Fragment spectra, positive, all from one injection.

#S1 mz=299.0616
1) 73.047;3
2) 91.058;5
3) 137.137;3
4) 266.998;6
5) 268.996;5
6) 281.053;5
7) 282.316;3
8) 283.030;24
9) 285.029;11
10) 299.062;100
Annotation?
Reads as metal adduct ion. It comes off at 0.1 min.

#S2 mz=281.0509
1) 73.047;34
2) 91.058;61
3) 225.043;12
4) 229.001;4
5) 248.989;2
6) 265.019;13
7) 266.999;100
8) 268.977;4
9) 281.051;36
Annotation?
Reads as siloxane background ion. It comes off at 0.1 min.

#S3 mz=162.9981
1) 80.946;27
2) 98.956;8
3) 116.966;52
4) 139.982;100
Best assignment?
Reads as inorganic or metal-containing ion. It comes off at 0.2 min.

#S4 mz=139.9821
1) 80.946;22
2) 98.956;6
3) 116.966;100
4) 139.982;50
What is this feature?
Reads as inorganic or metal-containing ion. It comes off at 0.2 min.

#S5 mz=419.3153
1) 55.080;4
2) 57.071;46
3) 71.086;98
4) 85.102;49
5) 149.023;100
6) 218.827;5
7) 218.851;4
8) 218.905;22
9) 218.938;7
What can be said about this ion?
Likely formula C26H42O4 ([M+H]+, ion C26H43O4+). Likely class: Benzene and substituted derivatives. It comes off at 0.2 min.
Ranked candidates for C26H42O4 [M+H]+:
- Diisononyl phthalate, CC(C)CCCCCCOC(=O)c1ccccc1C(=O)OCCCCCCC(C)C 30%
- Bis(3,5,5-trimethylhexyl) phthalate, CC(CCOC(=O)c1ccccc1C(=O)OCCC(C)CC(C)(C)C)CC(C)(C)C 5%
- bis(2,4-dimethylheptyl) benzene-1,2-dicarboxylate, CCCC(C)CC(C)COC(=O)c1ccccc1C(=O)OCC(C)CC(C)CCC 3%
- not listed 62%
Assigned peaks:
- 57.071 C4H9+
- 71.086 C5H11+
- 85.102 C6H13+
- 149.023 C8H5O3+

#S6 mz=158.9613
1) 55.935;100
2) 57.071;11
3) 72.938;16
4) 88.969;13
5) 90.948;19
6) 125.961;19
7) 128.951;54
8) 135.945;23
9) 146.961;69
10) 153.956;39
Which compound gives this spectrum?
Reads as inorganic or metal-containing ion. It comes off at 0.2 min.

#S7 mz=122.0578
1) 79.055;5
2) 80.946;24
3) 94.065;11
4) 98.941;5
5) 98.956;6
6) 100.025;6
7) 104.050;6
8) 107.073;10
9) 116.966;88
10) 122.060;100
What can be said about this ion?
Reads as inorganic or metal-containing ion. It comes off at 0.3 min.

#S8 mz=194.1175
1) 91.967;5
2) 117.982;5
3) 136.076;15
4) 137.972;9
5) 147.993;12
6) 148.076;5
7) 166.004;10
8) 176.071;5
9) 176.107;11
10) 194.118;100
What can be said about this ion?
Ion formula probably C11H16NO2+. It comes off at 0.3 min.

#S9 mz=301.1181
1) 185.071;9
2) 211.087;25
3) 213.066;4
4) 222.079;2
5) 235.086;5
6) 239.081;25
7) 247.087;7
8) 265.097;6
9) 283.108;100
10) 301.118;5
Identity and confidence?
[M+H]+ of C16H16N2O4; best candidate, uncertain: 3,4,5-trihydroxy-1-(9H-pyrido[3,4-b]indol-1-yl)pentan-1-one, O=C(CC(O)C(O)CO)c1nccc2c1[nH]c1ccccc12. It comes off at 0.3 min.
Ranked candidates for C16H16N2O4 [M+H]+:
- 3,4,5-trihydroxy-1-(9H-pyrido[3,4-b]indol-1-yl)pentan-1-one, O=C(CC(O)C(O)CO)c1nccc2c1[nH]c1ccccc12 64%
- 3,4,5-trihydroxy-2-(9H-pyrido[3,4-b]indol-1-yl)pentanal, O=CC(c1nccc2c1[nH]c1ccccc12)C(O)C(O)CO 3%
- not listed 33%
Assigned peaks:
- 185.071 C11H9N2O+ loss of C5H8O3
- 211.087 C13H11N2O+ loss of C3H6O3
- 235.086 C15H11N2O+ loss of CH6O3
- 239.081 C14H11N2O2+ loss of C2H6O2
- 247.087 C16H11N2O+ loss of 3 H2O
- 265.097 C16H13N2O2+ loss of 2 H2O
- 283.108 C16H15N2O3+ loss of H2O
- 301.118 C16H17N2O4+ (precursor)

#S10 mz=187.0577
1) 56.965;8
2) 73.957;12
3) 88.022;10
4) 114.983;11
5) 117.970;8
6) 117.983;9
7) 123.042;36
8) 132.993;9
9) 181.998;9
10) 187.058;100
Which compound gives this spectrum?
The ion is C6H12NaO5+. Another ion of the same compound would help confirm this. It comes off at 0.3 min.

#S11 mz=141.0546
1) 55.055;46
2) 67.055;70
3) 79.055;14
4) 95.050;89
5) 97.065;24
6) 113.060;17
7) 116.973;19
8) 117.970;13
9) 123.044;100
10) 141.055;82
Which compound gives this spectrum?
Likely formula C7H8O3 ([M+H]+, ion C7H9O3+). It comes off at 0.3 min.
Assigned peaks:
- 55.055 C4H7+ loss of C3H2O3
- 67.055 C5H7+ loss of C2H2O3
- 79.055 C6H7+ loss of CH2O3
- 95.050 C6H7O+ loss of CH2O2
- 97.065 C6H9O+ loss of CO2
- 113.060 C6H9O2+ loss of CO
- 123.044 C7H7O2+ loss of H2O
- 141.055 C7H9O3+ (precursor)

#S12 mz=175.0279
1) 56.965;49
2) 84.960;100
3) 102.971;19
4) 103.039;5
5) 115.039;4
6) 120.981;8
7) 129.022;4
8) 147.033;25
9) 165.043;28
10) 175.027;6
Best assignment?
Reads as calcium adduct ion (CaC5H11O4+). It comes off at 0.3 min.

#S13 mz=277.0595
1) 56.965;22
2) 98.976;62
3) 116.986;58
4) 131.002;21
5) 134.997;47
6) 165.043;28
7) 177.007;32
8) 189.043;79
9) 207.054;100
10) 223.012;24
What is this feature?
Reads as calcium adduct ion (CaC9H17O7+). It comes off at 0.3 min.

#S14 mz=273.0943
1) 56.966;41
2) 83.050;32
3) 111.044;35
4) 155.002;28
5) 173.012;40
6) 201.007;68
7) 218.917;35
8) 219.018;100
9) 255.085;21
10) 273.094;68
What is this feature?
Ion formula probably C10H18NaO7+. A better scan would help confirm this. Some main peaks are unassigned, so the spectrum may be mixed. It comes off at 0.3 min.

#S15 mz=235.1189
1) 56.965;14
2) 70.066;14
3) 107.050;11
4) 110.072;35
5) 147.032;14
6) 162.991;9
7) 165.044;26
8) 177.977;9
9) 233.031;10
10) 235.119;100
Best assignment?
Ion formula probably C11H15N4O2+. A better scan would help confirm this. It comes off at 0.3 min.

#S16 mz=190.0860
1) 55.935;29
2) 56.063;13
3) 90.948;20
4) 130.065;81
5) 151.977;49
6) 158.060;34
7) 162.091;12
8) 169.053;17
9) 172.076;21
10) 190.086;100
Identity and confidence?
Likely formula C11H11NO2 ([M+H]+, ion C11H12NO2+). It comes off at 0.3 min.
Assigned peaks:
- 130.065 C9H8N+ loss of C2H4O2
- 158.060 C10H8NO+ loss of CH4O
- 162.091 C10H12NO+ loss of CO
- 172.076 C11H10NO+ loss of H2O
- 190.086 C11H12NO2+ (precursor)

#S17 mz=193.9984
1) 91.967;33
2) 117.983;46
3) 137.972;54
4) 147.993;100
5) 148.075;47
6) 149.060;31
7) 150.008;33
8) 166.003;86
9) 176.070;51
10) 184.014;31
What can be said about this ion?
Ion formula probably C7H6ClNNaO2+. It comes off at 0.3 min.
Assigned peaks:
- 137.972 C4H2ClNNaO+ loss of C3H4O
- 147.993 C6H4ClNNa+ loss of CH2O2
- 150.008 C6H6ClNNa+ loss of CO2
- 166.003 C6H6ClNNaO+ loss of CO

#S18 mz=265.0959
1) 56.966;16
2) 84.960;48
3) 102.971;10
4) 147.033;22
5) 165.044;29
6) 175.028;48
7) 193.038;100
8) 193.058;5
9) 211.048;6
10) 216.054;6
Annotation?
Reads as calcium adduct ion (CaC9H21O6+). It comes off at 0.3 min.

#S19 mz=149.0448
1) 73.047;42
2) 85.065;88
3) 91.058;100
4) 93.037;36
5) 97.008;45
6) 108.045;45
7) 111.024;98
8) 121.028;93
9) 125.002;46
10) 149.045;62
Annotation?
Not annotated. It comes off at 0.3 min.

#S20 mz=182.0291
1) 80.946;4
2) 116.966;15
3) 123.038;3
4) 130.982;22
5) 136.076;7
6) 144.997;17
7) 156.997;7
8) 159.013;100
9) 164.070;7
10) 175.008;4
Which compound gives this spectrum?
Reads as inorganic or metal-containing ion. A better scan would help confirm this. It comes off at 0.3 min.

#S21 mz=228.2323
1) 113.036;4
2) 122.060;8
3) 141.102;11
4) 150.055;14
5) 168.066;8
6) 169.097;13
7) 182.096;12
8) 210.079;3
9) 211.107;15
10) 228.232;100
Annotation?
Ion formula probably C14H30NO+. A better scan would help confirm this. It comes off at 0.3 min.

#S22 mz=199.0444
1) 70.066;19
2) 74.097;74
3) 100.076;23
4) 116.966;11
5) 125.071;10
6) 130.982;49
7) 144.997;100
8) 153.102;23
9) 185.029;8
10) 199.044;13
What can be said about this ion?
Neutral losses: C5H8 to 130.982. It comes off at 0.4 min.

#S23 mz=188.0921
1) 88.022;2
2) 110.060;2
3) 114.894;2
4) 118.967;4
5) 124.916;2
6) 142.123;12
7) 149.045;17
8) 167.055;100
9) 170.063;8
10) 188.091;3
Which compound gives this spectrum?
Reads as siloxane background ion. It comes off at 0.4 min.

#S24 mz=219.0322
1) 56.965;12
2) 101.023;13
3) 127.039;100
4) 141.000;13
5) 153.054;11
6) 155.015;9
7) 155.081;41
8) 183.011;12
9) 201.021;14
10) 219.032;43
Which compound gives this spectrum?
Ion formula probably C8H11O5S+. It comes off at 0.4 min.
Assigned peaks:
- 101.023 C4H5O3+ loss of C4H6O2S
- 127.039 C6H7O3+ loss of C2H4O2S
- 141.000 C6H5O2S+ loss of C2H6O3
- 153.054 C8H9O3+ loss of H2O2S
- 183.011 C8H7O3S+ loss of 2 H2O
- 201.021 C8H9O4S+ loss of H2O
- 219.032 C8H11O5S+ (precursor)

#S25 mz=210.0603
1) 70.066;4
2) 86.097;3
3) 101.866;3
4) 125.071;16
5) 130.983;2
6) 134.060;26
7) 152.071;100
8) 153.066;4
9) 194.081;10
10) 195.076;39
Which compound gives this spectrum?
Small ions: 152.071 C8H10NO2+, 134.060 C8H8NO+. It comes off at 0.4 min.

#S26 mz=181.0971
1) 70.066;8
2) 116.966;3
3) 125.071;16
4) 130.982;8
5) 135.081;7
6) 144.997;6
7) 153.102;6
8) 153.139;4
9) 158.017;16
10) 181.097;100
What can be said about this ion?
The ion is C9H13N2O2+. A better scan would help confirm this. It comes off at 0.4 min.

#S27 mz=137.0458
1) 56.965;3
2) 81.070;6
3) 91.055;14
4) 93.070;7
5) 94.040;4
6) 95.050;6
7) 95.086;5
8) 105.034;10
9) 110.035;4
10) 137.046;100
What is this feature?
Likely formula C5H4N4O ([M+H]+, ion C5H5N4O+). It comes off at 0.4 min.

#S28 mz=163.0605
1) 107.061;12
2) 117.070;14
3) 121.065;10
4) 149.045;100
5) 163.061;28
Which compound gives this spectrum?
Reads as siloxane background ion. It comes off at 0.4 min.

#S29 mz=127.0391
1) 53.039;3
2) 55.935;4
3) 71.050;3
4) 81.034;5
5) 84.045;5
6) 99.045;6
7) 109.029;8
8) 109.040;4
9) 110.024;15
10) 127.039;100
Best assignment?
The ion is C6H7O3+. It comes off at 0.4 min.

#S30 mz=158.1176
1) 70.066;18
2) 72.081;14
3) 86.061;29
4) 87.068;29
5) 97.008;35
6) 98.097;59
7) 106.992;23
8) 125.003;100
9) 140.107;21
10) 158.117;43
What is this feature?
Likely formula C8H15NO2 ([M+H]+, ion C8H16NO2+). It comes off at 0.4 min.
Assigned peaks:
- 70.066 C4H8N+ loss of C4H8O2
- 72.081 C4H10N+ loss of C4H6O2
- 86.061 C4H8NO+ loss of C4H8O
- 98.097 C6H12N+ loss of C2H4O2
- 140.107 C8H14NO+ loss of H2O
- 158.117 C8H16NO2+ (precursor)

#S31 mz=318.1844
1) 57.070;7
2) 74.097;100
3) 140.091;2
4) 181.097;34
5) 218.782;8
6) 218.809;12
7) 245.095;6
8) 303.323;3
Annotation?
Small ions: 74.097 C4H12N+. Ranked ion formulas (unconfirmed): C14H28N3O3S+ (52% of fragment height). It comes off at 0.4 min.

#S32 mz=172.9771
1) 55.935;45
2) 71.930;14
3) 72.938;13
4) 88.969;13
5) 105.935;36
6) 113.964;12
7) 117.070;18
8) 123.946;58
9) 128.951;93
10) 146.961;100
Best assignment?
Reads as inorganic or metal-containing ion. It comes off at 0.5 min.

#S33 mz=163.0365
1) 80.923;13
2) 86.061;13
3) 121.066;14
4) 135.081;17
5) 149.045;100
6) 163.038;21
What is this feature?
Reads as siloxane background ion. A better scan would help confirm this. It comes off at 0.5 min.

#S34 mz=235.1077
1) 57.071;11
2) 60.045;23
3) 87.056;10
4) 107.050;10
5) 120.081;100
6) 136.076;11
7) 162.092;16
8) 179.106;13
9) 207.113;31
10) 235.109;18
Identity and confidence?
Likely formula C12H14N2O3 ([M+H]+, ion C12H15N2O3+). It comes off at 0.5 min.
Ranked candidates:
- CYCLO(-PHE-SER), O=C1NC(Cc2ccccc2)C(=O)NC1CO as [M+H]+ 39%
- cyclo(L-Tyr-Ala), CC1NC(=O)C(Cc2ccc(O)cc2)NC1=O as [M+H]+ 4%
- Ser-phe, NC(CO)C(=O)NC(Cc1ccccc1)C(=O)O as [M+H-H2O]+ 4%
- not listed 53%
Assigned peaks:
- 57.071 C4H9+ loss of C8H6N2O3
- 60.045 C2H6NO+ loss of C10H9NO2
- 87.056 C3H7N2O+ loss of C9H8O2
- 107.050 C7H7O+ loss of C5H8N2O2
- 120.081 C8H10N+ loss of C4H5NO3
- 136.076 C8H10NO+ loss of C4H5NO2
- 162.092 C10H12NO+ loss of C2H3NO2
- 179.106 C11H15O2+ loss of CN2O
- 207.113 C11H15N2O2+ loss of CO
- 235.109 C12H15N2O3+ (precursor)

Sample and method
The study covers: Botrytis cinerea, Bacillus subtilis
Instrument: Q Exactive HF
This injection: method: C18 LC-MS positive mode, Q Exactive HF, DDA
Dataset: Botrytis-Bacillus - Interaction
